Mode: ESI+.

{"title": "F1", "pepmass": 363.1834, "mz": [103.0526,115.0655,122.0379,128.0608,131.0503,131.0887,133.0646,135.0758,137.0592,138.0623,140.9816,145.0646,151.0768,163.0755,165.0800,181.0511,185.1212,187.0413,189.0921,201.0808,203.1062,207.1062,208.1046,219.0917,220.0844,238.0952,263.1098,282.0917,285.1049,286.3281,291.0966,317.1971,327.0775,327.1553,327.2034,328.1588], "relInt": [11,11,16,9,7,7,21,11,100,7,9,10,10,31,7,11,7,7,17,12,12,8,8,8,8,7,7,20,7,7,27,8,7,19,7,15], "annotation": ["C8H7+","","","","","","C9H9O+","","C8H9O2+","","","C10H9O+","","C10H11O2+","","","","","C12H13O2+","","C13H15O2+","","","","","","","","","","","","","C20H23O4+ (2 H2O lost)","",""]}
Interpretation: [M+H]+ of C20H26O6; a weak lead is Secoisolariciresinol, COc1cc(CC(CO)C(CO)Cc2ccc(O)c(OC)c2)ccc1O or something close to it. (p = 0.69). Elutes at 2.9 min.
Ranked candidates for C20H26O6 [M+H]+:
Secoisolariciresinol, COc1cc(CC(CO)C(CO)Cc2ccc(O)c(OC)c2)ccc1O, p=0.35
Tetrahydrodehydrodiconiferyl alcohol, COc1cc(CC(CO)c2cc(CCCO)cc(OC)c2O)ccc1O, p=0.07
COc1cc(CC(CO)C(CO)Cc2ccc(O)c(CO)c2)ccc1O, p=0.04
Ligraminol E, COc1cc(CC(CO)Oc2ccc(CCCO)cc2OC)ccc1O, p=0.03
something else, p=0.51

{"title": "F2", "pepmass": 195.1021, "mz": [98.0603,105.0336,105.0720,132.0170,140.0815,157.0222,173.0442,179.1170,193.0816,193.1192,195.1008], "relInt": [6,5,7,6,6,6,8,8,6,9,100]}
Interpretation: Ion formula probably C11H15O3+. A better scan would help confirm this. Elutes at 3.7 min.

{"title": "F3", "pepmass": 195.1116, "mz": [97.0255,104.9905,105.0340,106.0371,107.0848,120.0895,123.0446,123.1171,125.0171,128.0181,128.9917,133.0996,135.1112,136.0842,137.1005,141.9797,144.0768,149.0929,151.1366,152.0815,173.0128,175.1463,177.0899,193.0739,193.1247,193.1547], "relInt": [2,2,100,11,2,2,17,2,2,2,2,4,5,2,3,2,2,3,3,2,2,2,9,2,4,3], "annotation": ["","","C7H5O+ (C3H10N2O lost)","","","","C7H7O2+ (C3H8N2 lost)","","","","","","","","","","","","","","","","","","",""]}
Interpretation: Ion C10H15N2O2+, likely [M+H]+ of C10H14N2O2; structure open. (p = 0.71). Elutes at 3.9 min.

{"title": "F4", "pepmass": 303.1257, "mz": [93.0332,94.0401,122.0350,123.0398,124.0408,135.0448,137.0597,138.0637,149.0588,151.0377,152.0635,153.0714,168.0848,170.9945,197.0651,204.1286,219.0105,229.1343,241.0849,245.0228,247.0779,263.0406,271.0915,273.1197,281.9113,282.0115,283.0006,283.0273,285.0378,285.2776], "relInt": [4,10,16,3,4,4,100,13,4,6,6,3,4,3,4,3,3,4,3,4,3,4,4,2,3,4,4,4,4,5], "annotation": ["C6H5O+","","","","","","C8H9O2+","","","C8H7O3+","","","","","","","","","","","","","","","","","","","",""]}
Interpretation: Ion C17H19O5+, likely [M+H]+ of C17H18O5; structure open. (p = 0.79). Elutes at 2.1 min.

{"title": "F5", "pepmass": 347.1519, "mz": [107.0478,109.0284,110.0367,115.0497,123.0421,125.0590,138.0277,139.0398,141.0710,147.0390,152.0559,153.0549,154.0617,159.0792,163.0582,165.0674,170.0541,181.0688,183.0793,185.0817,186.0828,189.0699,193.1458,204.0888,211.0783,212.0749,226.0781,242.0755,251.1039,254.1469,267.0993,275.1085,277.1153,293.1247,305.0677,311.1247], "relInt": [6,6,18,6,10,13,7,31,14,6,6,26,8,6,6,6,9,6,9,100,10,6,6,7,12,9,6,6,8,6,6,8,6,8,6,13], "annotation": ["C7H7O+","C6H5O2+","","","C7H7O2+","C7H9O2+","","C7H7O3+","C11H9+","","","C8H9O3+","","C11H11O+","C6H11O5+","C13H9+","","C6H13O6+","C13H11O+","C9H13O4+","","C15H9+","","","","","","","C17H15O2+ (C2H8O4 lost)","","C17H15O3+ (C2H8O3 lost)","","","","","C19H19O4+ (2 H2O lost)"]}
Interpretation: Ion formula probably C19H23O6+. A better scan would help confirm this. (p = 0.69). Elutes at 2.3 min.

{"title": "F6", "pepmass": 497.1351, "mz": [133.0263,138.0329,140.0460,153.0547,155.0719,171.0666,181.0494,182.0526,183.0552,199.0593,297.1425,325.0928,343.1011,344.1034,345.0973,495.1851,495.2598], "relInt": [3,3,4,2,3,3,100,9,3,13,4,8,22,5,2,3,2], "annotation": ["","","","","","","C9H9O4+","","","C9H11O5+","","C15H17O8+","C15H19O9+","","","",""]}
Interpretation: Ion C22H25O13+, likely [M+H]+ of C22H24O13; structure open. Likely class: Tannins. (p = 0.95). Elutes at 2.9 min.
Ranked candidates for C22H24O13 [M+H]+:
COc1cc(C(=O)OCC2OC(Oc3ccc(O)c(C(=O)O)c3)C(O)C(O)C2O)cc(OC)c1O, p=0.24
something else, p=0.76

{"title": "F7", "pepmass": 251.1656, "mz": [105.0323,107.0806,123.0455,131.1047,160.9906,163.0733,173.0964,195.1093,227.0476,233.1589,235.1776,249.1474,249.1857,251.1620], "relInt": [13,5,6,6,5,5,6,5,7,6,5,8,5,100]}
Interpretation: Ion formula probably C15H23O3+. A better scan would help confirm this. Elutes at 3.8 min.

{"title": "F8", "pepmass": 237.1132, "mz": [91.0572,105.0331,163.0750,164.0806,167.0430,182.1255,194.8709,195.0652,195.1152,207.0735,220.1330,237.1100], "relInt": [5,44,100,19,6,6,5,5,6,5,5,22], "annotation": ["","C7H5O+","C10H11O2+ (C3H6O2 lost)","","","","","C10H11O4+ (C3H6 lost)","","","","precursor"]}
Interpretation: Ion formula probably C13H17O4+. A better scan would help confirm this. (p = 0.71). Elutes at 3.9 min.

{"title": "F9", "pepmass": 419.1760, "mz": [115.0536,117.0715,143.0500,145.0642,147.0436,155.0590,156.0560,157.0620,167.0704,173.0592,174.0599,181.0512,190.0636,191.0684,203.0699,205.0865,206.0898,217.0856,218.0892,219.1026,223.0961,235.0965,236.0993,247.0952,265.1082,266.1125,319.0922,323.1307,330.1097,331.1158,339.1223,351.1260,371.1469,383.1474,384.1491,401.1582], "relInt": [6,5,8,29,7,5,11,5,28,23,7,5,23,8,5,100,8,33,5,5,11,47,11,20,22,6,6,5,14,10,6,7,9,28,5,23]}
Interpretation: Likely metal adduct ion. (p = 0.55). Elutes at 3.6 min.

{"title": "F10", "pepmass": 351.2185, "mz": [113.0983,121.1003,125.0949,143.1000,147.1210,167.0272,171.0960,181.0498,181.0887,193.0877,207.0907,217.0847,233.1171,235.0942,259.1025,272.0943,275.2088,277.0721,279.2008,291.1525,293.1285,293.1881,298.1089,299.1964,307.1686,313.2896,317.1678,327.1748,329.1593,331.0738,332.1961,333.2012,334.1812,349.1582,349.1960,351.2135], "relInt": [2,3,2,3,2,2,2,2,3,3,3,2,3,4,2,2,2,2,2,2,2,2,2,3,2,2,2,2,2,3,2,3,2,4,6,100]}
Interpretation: Ion formula probably C20H31O5+. A better scan would help confirm this. Elutes at 3.3 min.

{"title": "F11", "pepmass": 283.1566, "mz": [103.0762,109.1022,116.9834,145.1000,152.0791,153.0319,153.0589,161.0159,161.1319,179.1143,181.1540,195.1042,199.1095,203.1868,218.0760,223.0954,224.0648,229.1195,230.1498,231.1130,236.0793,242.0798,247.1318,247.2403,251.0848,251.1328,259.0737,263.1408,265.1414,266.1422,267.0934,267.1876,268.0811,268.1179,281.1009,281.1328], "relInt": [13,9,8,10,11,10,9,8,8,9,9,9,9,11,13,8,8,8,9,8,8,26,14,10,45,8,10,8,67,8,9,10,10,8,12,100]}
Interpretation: Ion formula probably C15H23O5+. A better scan would help confirm this. Elutes at 2.4 min.

{"title": "F12", "pepmass": 450.2745, "mz": [97.1025,107.0852,125.0956,126.1088,133.0309,135.0787,153.0245,153.0909,167.1044,170.1975,171.0971,180.0388,189.1098,190.1157,219.2108,221.1520,227.1271,228.1319,245.1371,246.1408,263.0829,279.0847,292.1543,309.1651,311.0978,311.1504,391.2161,397.1725,397.2233,398.2267,415.2332,416.2331,417.2401,438.6899,447.2324,448.2640], "relInt": [9,3,5,3,2,3,2,3,2,3,3,2,5,2,3,2,73,13,35,6,3,2,3,2,3,3,3,2,18,10,100,23,4,3,4,3], "annotation": ["C7H13+","","C8H13O+","","","","","","","","","","C9H17O4+","","","","C12H19O4+","","C12H21O5+","","","","","","","","","","C21H33O7+ (2 H2O + NH3 lost)","","C21H35O8+ (H2O + NH3 lost)","","","","",""]}
Interpretation: Ion formula probably C21H40NO9+. Elutes at 4.3 min.

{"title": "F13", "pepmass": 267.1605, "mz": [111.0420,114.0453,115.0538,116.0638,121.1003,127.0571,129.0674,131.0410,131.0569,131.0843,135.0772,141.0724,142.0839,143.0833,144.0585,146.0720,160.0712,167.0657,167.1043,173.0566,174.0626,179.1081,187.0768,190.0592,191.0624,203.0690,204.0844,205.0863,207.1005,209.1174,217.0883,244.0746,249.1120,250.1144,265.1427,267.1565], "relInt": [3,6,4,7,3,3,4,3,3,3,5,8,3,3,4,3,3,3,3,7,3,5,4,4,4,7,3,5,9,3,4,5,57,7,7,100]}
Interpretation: Ion formula probably C15H23O4+. A better scan would help confirm this. Elutes at 2.6 min.

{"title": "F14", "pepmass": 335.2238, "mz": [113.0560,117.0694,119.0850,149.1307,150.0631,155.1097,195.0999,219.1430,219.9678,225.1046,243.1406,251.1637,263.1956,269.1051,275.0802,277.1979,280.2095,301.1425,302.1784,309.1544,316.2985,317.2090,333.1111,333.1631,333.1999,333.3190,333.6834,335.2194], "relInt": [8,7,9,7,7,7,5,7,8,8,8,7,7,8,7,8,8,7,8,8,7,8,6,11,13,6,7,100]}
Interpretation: Ion formula probably C20H31O4+. A better scan would help confirm this. Elutes at 4.7 min.

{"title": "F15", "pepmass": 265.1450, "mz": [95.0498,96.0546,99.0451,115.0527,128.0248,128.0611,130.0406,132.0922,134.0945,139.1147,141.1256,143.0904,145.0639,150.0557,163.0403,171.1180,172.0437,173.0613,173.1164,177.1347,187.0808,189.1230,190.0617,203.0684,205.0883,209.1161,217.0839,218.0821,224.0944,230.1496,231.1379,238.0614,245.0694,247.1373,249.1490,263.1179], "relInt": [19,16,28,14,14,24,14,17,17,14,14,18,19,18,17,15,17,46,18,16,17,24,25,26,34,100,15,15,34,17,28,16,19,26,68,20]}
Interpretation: Ion formula probably C15H21O4+. Elutes at 3.1 min.

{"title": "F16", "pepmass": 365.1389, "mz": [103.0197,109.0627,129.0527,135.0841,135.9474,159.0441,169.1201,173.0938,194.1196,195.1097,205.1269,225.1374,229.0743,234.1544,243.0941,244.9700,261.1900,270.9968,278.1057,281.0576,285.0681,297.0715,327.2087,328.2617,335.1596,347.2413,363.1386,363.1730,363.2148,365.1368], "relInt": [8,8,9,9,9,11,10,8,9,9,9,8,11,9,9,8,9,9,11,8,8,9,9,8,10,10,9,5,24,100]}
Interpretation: Ion formula probably C20H22NaO5+. This ion alone may not settle the call. Elutes at 4.4 min.

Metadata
Species: Homo sapiens
MS platform: maXis
Material: skin swab
Data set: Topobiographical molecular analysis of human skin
